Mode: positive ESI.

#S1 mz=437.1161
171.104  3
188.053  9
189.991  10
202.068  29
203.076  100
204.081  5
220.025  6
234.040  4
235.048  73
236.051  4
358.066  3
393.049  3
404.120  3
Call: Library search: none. Candidate ion formulas, none certain: C21H22N2NaO5S+ (95% of fragment height). RT = 43 s

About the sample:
Source given for the study: environmental samples
Study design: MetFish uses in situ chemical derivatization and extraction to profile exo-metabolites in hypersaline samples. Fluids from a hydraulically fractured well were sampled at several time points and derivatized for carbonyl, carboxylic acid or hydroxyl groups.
Method: carbonyl derivatization
Study: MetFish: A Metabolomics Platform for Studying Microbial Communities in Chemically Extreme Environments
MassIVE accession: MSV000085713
